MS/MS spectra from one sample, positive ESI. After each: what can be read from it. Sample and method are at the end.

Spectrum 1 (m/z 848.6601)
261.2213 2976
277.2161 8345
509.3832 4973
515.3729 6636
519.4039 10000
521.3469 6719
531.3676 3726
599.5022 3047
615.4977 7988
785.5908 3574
Best ion formula, uncertain: C50H90NO9+. RT 370 s. Collision energy 35.
Fragment ions: m/z 785.5908 C48H81O8+ loss of C2H9NO | m/z 615.4977 C39H67O5+ | m/z 599.5022 C39H67O4+ | m/z 531.3676 C32H51O6+ | m/z 521.3469 C30H49O7+ | m/z 519.4039 C32H55O5+ | m/z 515.3729 C32H51O5+ | m/z 509.3832 C30H53O6+ | m/z 277.2161 C18H29O2+ | m/z 261.2213 C18H29O+

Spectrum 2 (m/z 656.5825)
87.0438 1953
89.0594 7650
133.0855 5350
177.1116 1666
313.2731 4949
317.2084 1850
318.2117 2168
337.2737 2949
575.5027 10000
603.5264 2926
Best ion formula, uncertain: C39H78NO6+. (p = 0.64). RT 358 s. Collision energy 35.
Fragment ions: m/z 575.5027 C37H67O4+ loss of C2H11NO2 | m/z 337.2737 C21H37O3+ | m/z 313.2731 C19H37O3+ | m/z 87.0438 C4H7O2+

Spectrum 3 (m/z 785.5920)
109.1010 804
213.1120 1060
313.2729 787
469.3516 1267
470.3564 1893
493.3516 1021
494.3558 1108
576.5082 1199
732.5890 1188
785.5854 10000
Small ions: 109.1010 C8H13+. Formula: undetermined. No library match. The spectrum may be mixed. RT 355 s. Collision energy 35.

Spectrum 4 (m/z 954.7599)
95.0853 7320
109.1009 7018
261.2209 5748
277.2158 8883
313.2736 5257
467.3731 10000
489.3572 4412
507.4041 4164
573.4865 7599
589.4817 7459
Small ions: 109.1009 C8H13+, 95.0853 C7H11+. Formula: undetermined. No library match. RT 368 s. Collision energy 35.

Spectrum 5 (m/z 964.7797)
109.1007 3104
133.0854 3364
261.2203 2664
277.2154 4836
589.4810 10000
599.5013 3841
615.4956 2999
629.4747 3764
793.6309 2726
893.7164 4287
Small ions: 109.1007 C8H13+. Formula: undetermined. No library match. RT 367 s. Collision energy 35.

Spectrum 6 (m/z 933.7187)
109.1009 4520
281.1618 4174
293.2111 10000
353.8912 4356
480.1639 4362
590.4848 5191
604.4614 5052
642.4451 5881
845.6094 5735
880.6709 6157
Small ions: 109.1009 C8H13+. Formula: undetermined. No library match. RT 360 s. Collision energy 35.

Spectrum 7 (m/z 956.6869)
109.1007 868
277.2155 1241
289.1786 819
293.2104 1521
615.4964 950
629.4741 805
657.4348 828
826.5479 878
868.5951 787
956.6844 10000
Small ions: 109.1007 C8H13+. Formula: undetermined. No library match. The spectrum may be mixed. RT 368 s. Collision energy 35.

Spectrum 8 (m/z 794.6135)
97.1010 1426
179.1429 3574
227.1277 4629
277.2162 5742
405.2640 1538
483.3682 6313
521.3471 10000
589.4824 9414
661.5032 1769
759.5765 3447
Losses from the precursor: H2O + NH3 to 759.5765. Small ions: 97.1010 C7H13+. Formula: undetermined. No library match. RT 356 s. Collision energy 35.

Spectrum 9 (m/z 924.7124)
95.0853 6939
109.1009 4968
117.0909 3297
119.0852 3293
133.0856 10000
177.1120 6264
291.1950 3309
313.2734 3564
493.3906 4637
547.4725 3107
Small ions: 119.0852 C9H11+, 117.0909 C6H13O2+, 109.1009 C8H13+, 95.0853 C7H11+. Formula: undetermined. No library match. The spectrum may be mixed. RT 359 s. Collision energy 35.

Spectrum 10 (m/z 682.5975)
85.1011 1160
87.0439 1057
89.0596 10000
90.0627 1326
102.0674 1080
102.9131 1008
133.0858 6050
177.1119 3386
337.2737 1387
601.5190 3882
Best ion formula, uncertain: C41H80NO6+. (p = 0.61) The spectrum may be mixed. RT 362 s. Collision energy 35.
Fragment ions: m/z 601.5190 C39H69O4+ loss of C2H11NO2 | m/z 337.2737 C21H37O3+ | m/z 87.0439 C4H7O2+ | m/z 85.1011 C6H13+

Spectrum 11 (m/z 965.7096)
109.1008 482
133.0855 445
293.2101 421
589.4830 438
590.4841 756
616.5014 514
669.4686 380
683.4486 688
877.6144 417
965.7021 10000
Small ions: 109.1008 C8H13+. Formula: undetermined. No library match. The spectrum may be mixed. RT 358 s. Collision energy 35.

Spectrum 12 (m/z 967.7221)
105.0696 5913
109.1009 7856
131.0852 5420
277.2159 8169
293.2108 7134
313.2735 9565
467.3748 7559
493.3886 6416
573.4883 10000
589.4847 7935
Small ions: 131.0852 C10H11+, 109.1009 C8H13+, 105.0696 C8H9+. Formula: undetermined. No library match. The spectrum may be mixed. RT 367 s. Collision energy 35.

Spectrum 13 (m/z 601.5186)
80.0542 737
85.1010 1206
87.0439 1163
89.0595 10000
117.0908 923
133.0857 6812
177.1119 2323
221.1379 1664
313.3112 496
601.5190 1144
Best ion formula, uncertain: C39H69O4+. Another ion of the same compound would help confirm this. (p = 0.70) The spectrum may be mixed. RT 357 s. Collision energy 35.
Fragment ions: m/z 601.5190 C39H69O4+ precursor | m/z 117.0908 C6H13O2+ | m/z 87.0439 C4H7O2+ | m/z 85.1010 C6H13+

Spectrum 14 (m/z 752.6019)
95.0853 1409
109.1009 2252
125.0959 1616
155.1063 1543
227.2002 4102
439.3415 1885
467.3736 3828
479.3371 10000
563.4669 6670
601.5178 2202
Best ion formula, uncertain: C44H82NO8+. RT 371 s. Collision energy 35.
Fragment ions: m/z 601.5178 C39H69O4+ | m/z 563.4669 C35H63O5+ | m/z 479.3371 C28H47O6+ | m/z 467.3736 C28H51O5+ | m/z 439.3415 C26H47O5+ | m/z 227.2002 C14H27O2+ | m/z 155.1063 C9H15O2+ | m/z 125.0959 C8H13O+ | m/z 109.1009 C8H13+ | m/z 95.0853 C7H11+

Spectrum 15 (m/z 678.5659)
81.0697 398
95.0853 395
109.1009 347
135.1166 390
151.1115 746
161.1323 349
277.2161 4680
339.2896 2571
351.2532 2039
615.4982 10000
C41H76NO6+; most likely C41H72O6 as [M+NH4]+. No structure assigned. (p = 0.97). RT 359 s. Collision energy 35.
Fragment ions: m/z 615.4982 C39H67O5+ loss of C2H9NO | m/z 351.2532 C21H35O4+ | m/z 339.2896 C21H39O3+ | m/z 277.2161 C18H29O2+ | m/z 151.1115 C10H15O+

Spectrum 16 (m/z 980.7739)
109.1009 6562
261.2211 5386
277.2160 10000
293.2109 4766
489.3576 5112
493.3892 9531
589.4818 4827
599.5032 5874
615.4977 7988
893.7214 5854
Small ions: 109.1009 C8H13+. Formula: undetermined. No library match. RT 368 s. Collision energy 35.

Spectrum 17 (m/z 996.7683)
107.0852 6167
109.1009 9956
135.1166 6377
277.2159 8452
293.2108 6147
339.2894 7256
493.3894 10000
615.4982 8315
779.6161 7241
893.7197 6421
Small ions: 109.1009 C8H13+, 107.0852 C8H11+. Formula: undetermined. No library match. RT 365 s. Collision energy 35.

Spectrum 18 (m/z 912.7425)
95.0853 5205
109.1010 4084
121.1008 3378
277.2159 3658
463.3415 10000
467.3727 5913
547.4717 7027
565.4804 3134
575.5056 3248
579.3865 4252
Small ions: 109.1010 C8H13+, 95.0853 C7H11+. Formula: undetermined. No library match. RT 364 s. Collision energy 35.

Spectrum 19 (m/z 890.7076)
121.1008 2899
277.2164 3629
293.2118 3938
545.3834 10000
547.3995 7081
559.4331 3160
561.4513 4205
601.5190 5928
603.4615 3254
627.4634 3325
Formula: undetermined. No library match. RT 363 s. Collision energy 35.

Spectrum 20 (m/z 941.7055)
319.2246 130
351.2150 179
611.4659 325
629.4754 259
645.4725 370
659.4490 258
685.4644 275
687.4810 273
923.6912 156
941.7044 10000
Losses from the precursor: H2O to 923.6912. Formula: undetermined. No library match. RT 354 s. Collision energy 35.

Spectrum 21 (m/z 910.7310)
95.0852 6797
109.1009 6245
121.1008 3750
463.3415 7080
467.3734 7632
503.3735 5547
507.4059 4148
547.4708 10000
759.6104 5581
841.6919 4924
Small ions: 109.1009 C8H13+, 95.0852 C7H11+. Formula: undetermined. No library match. RT 357 s. Collision energy 35.

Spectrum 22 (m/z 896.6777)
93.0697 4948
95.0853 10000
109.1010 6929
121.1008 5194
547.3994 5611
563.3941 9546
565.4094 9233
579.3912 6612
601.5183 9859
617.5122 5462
Small ions: 109.1010 C8H13+, 95.0853 C7H11+, 93.0697 C7H9+. Formula: undetermined. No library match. RT 353 s. Collision energy 35.

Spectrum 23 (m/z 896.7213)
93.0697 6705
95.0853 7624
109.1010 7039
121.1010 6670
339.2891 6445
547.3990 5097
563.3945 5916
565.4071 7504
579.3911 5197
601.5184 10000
Small ions: 109.1010 C8H13+, 95.0853 C7H11+, 93.0697 C7H9+. Formula: undetermined. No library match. RT 358 s. Collision energy 35.

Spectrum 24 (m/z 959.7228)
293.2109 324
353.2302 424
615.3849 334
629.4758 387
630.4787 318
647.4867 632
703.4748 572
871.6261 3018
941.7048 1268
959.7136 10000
Formula: undetermined. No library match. RT 363 s. Collision energy 35.

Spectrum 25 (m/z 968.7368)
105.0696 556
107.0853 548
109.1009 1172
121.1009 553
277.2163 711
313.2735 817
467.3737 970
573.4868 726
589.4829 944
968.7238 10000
Small ions: 109.1009 C8H13+, 107.0853 C8H11+, 105.0696 C8H9+. Formula: undetermined. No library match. RT 371 s. Collision energy 35.

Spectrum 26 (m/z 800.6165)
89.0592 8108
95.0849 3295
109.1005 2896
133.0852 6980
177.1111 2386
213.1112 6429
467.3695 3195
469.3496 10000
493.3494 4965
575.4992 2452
Small ions: 109.1005 C8H13+, 95.0849 C7H11+, 89.0592 C4H9O2+. Often a marker: 89.0592 (polyethylene glycol unit); isomers are possible. Formula: undetermined. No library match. The spectrum may be mixed. RT 357 s. Collision energy 35.

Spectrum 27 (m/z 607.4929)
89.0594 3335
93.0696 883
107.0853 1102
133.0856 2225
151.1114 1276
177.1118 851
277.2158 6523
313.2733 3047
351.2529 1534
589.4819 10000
Best ion formula, uncertain: C37H67O6+. The spectrum may be mixed. RT 353 s. Collision energy 35.
Fragment ions: m/z 589.4819 C37H65O5+ loss of H2O | m/z 351.2529 C21H35O4+ | m/z 313.2733 C19H37O3+ | m/z 277.2158 C18H29O2+ | m/z 151.1114 C10H15O+ | m/z 107.0853 C8H11+ | m/z 93.0696 C7H9+

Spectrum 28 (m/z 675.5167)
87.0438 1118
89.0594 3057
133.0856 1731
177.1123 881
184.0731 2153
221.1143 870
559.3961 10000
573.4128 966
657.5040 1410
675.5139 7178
Best ion formula, uncertain: C39H72NaO7+. RT 358 s. Collision energy 35.
Fragment ions: m/z 675.5139 C39H72NaO7+ precursor | m/z 657.5040 C39H70NaO6+ loss of H2O | m/z 573.4128 C33H58NaO6+ | m/z 559.3961 C32H56NaO6+ | m/z 221.1143 C11H18NaO3+ | m/z 184.0731 C9H12O4+• | m/z 87.0438 C4H7O2+

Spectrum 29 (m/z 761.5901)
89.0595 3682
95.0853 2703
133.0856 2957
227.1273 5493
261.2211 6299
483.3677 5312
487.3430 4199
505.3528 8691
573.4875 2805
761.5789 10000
Small ions: 95.0853 C7H11+, 89.0595 C4H9O2+. Often a marker: 89.0595 (polyethylene glycol unit); isomers are possible. Formula: undetermined. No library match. RT 364 s. Collision energy 35.

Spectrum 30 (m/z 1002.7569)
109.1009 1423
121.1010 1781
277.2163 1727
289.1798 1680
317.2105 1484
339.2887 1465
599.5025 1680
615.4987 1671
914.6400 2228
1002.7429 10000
Small ions: 109.1009 C8H13+. Formula: undetermined. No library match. RT 372 s. Collision energy 35.

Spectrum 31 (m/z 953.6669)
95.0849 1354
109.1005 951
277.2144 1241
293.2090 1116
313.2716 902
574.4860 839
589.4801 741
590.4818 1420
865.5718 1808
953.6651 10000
Small ions: 109.1005 C8H13+, 95.0849 C7H11+. Formula: undetermined. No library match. The spectrum may be mixed. RT 366 s. Collision energy 35.

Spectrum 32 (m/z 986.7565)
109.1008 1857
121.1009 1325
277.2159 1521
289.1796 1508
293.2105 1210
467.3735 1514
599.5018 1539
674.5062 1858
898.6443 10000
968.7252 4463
Small ions: 109.1008 C8H13+. Formula: undetermined. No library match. RT 369 s. Collision energy 35.

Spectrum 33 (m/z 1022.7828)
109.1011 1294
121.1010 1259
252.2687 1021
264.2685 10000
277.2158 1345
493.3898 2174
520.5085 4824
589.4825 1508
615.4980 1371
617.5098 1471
Small ions: 109.1011 C8H13+. Formula: undetermined. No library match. RT 372 s. Collision energy 35.

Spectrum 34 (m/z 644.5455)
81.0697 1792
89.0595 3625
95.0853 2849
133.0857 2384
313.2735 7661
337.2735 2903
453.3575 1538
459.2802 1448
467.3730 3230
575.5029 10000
Best ion formula, uncertain: C37H74NO7+. (p = 0.53) The spectrum may be mixed. RT 370 s. Collision energy 35.
Fragment ions: m/z 337.2735 C21H37O3+ | m/z 313.2735 C19H37O3+ | m/z 95.0853 C7H11+ | m/z 81.0697 C6H9+

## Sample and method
Sample origin: Homo sapiens
Mass spectrometer: Obitrap ID-X Tribrid
Decomposition stage: Skeletonised
Method: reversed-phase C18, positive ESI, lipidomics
Time: 872 days post-mortem
Clinical group: deceased body donor
Material: tibial bone
Data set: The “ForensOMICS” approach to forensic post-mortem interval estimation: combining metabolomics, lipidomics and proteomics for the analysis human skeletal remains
